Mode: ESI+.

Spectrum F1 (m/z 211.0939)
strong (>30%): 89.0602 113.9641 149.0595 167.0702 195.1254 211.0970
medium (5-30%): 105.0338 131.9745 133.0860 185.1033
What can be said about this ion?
By mass alone: 89.0602 C4H9O2+. Commonly read as 89.0602 (polyethylene glycol unit), though other structures fit. Formula: undetermined. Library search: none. Retention 0.7 min.

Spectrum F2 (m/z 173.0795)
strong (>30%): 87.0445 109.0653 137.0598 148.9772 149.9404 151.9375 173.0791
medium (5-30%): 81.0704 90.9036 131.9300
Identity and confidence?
Neutral losses: 2 H2O to 137.0598. By mass alone: 109.0653 C7H9O+, 87.0445 C4H7O2+, 81.0704 C6H9+. Formula: undetermined. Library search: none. Retention 0.8 min.

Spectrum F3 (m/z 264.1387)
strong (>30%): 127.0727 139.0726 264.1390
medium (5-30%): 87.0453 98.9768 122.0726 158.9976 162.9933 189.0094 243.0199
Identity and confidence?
Formula: undetermined. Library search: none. Retention 0.8 min.

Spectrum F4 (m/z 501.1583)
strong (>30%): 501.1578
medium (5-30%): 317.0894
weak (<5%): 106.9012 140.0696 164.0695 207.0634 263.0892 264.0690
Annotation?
The ion is C20H30NaO13+. This scan alone may not settle the call. Retention 0.7 min.

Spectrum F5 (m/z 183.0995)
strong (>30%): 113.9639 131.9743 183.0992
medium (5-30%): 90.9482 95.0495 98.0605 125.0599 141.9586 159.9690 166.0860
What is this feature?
Best ion formula, uncertain: C6H11N6O+. This scan alone may not settle the call. Some main peaks are unassigned, so the spectrum may be mixed. Retention 0.8 min.

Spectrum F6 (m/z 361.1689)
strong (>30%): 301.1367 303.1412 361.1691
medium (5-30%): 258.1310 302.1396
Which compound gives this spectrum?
Formula candidates: C18H25N4O2S+ 0.32. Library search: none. Retention 0.7 min.

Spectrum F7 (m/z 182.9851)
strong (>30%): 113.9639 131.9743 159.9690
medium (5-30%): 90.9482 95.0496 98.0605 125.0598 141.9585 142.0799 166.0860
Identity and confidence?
Likely iron adduct ion: FeC5H7N2O2+. This scan alone may not settle the call. Retention 0.8 min.

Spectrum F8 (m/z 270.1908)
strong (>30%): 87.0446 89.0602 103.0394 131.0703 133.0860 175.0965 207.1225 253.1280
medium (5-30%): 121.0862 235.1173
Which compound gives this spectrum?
C11H28NO6+; most likely C11H24O6 as [M+NH4]+. No structure assigned. Retention 0.7 min.
Peak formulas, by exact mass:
  m/z 87.0446 C4H7O2+
  m/z 89.0602 C4H9O2+
  m/z 103.0394 C4H7O3+
  m/z 121.0862 C5H13O3+
  m/z 131.0703 C6H11O3+
  m/z 175.0965 C8H15O4+ loss of C3H13NO2
  m/z 207.1225 C9H19O5+ loss of C2H9NO

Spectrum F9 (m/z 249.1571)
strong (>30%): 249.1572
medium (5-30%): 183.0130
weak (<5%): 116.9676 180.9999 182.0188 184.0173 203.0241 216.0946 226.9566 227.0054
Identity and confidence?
The ion is C12H22N2NaO2+. Another ion of the same compound would help confirm this. Retention 0.8 min.

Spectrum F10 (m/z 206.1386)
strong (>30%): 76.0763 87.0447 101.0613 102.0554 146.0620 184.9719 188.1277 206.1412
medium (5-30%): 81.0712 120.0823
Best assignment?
Neutral losses: H2O to 188.1277. By mass alone: 102.0554 C4H8NO2+, 87.0447 C4H7O2+, 76.0763 C3H10NO+. Formula: undetermined. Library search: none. Retention 0.7 min.

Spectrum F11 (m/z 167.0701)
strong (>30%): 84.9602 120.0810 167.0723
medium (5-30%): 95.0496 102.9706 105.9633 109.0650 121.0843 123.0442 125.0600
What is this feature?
Neutral losses: C2H2O to 125.0600. By mass alone: 125.0600 C7H9O2+, 123.0442 C7H7O2+, 109.0650 C7H9O+, 95.0496 C6H7O+. Formula: undetermined. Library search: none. Retention 0.8 min.

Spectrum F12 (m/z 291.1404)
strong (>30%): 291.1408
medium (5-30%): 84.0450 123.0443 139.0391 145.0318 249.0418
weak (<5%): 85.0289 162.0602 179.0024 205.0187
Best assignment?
By mass alone: 123.0443 C7H7O2+, 85.0289 C4H5O2+, 84.0450 C4H6NO+. Commonly read as 84.0450 (glutamate or glutamine fragment), though other structures fit. Formula: undetermined. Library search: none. Retention 0.7 min.

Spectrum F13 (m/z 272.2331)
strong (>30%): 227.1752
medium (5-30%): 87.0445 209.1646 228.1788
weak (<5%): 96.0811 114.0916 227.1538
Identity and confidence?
Neutral losses: C2H7N to 227.1752. Formula candidates: C14H30N3O2+ 0.53. The first would be C14H29N3O2 as [M+H]+. Assuming C14H30N3O2+: assigned ions: 227.1752 C12H23N2O2+, 209.1646 C12H21N2O+, 114.0916 C6H12NO+, 96.0811 C6H10N+, 87.0445 C4H7O2+. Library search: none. Retention 0.9 min.

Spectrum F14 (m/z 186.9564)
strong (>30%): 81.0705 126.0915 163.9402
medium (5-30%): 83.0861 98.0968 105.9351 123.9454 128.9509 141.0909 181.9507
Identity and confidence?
Likely iron adduct ion: FeC4H5NO4+. This scan alone may not settle the call. Retention 0.9 min.

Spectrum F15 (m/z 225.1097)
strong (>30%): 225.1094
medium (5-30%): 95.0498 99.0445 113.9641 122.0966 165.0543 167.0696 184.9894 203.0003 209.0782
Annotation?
Best ion formula, uncertain: C10H18NaO4+. This scan alone may not settle the call. Retention 0.7 min.

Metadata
Sample origin: Homo sapiens
Acquired on: Q Exactive
Preparation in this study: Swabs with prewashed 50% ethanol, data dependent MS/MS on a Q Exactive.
Extract: 50% ethanol swab
Material: skin or object surface swab
Study: MS Group 4 Person 4.1 through 4.4
MassIVE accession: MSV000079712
